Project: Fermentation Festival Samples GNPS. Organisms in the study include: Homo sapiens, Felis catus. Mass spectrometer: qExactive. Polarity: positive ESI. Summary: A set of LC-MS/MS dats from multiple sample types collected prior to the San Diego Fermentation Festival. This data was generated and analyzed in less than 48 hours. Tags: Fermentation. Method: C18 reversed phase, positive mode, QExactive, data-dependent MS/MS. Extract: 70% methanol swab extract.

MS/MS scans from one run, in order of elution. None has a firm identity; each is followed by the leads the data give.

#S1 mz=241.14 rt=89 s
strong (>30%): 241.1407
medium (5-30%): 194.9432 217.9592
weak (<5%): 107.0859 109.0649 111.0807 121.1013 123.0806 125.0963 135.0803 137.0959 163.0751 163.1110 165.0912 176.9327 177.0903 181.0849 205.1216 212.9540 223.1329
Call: No confident match or formula.

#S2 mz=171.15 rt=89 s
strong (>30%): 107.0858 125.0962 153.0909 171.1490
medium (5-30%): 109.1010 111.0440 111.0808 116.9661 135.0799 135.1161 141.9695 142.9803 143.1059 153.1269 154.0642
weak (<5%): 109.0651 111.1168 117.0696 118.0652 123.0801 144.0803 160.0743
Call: Small ions: 125.0962 C8H13O+, 111.0808 C7H11O+, 109.1010 C8H13+.

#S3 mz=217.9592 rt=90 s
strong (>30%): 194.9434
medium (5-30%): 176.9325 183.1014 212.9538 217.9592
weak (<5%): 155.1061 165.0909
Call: Likely inorganic or metal-containing ion. Estimated probability 0.80.

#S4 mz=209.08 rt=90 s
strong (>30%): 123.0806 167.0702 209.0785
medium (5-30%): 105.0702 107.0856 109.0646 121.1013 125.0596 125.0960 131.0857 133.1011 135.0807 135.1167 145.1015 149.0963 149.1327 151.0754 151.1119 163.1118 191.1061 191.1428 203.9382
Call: Small ions: 149.0963 C10H13O+, 135.0807 C9H11O+, 133.1011 C10H13+, 131.0857 C10H11+, 125.0960 C8H13O+, 125.0596 C7H9O2+, 123.0806 C8H11O+, 109.0646 C7H9O+, 107.0856 C8H11+, 105.0702 C8H9+.

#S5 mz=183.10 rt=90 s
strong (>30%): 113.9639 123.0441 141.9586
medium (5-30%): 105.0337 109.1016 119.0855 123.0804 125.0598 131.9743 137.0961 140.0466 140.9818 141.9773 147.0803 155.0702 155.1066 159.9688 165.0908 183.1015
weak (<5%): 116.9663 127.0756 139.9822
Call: Small ions: 155.1066 C9H15O2+, 155.0702 C8H11O3+, 137.0961 C9H13O+, 125.0598 C7H9O2+, 123.0804 C8H11O+, 123.0441 C7H7O2+, 119.0855 C9H11+, 109.1016 C8H13+.

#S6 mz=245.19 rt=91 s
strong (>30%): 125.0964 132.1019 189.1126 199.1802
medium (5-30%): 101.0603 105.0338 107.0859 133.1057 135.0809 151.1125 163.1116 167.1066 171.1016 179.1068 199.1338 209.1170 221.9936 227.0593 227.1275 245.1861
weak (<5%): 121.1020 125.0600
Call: Small ions: 163.1116 C11H15O+, 135.0809 C9H11O+, 125.0964 C8H13O+, 107.0859 C8H11+.

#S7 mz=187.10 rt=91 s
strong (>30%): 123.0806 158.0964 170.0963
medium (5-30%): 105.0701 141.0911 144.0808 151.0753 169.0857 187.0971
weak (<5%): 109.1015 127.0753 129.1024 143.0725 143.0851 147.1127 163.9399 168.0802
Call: Small ions: 170.0963 C12H12N+, 158.0964 C11H12N+, 144.0808 C10H10N+.

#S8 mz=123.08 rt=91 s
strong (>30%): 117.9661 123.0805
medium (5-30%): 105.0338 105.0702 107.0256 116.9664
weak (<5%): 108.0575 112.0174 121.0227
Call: Small ions: 105.0702 C8H9+.
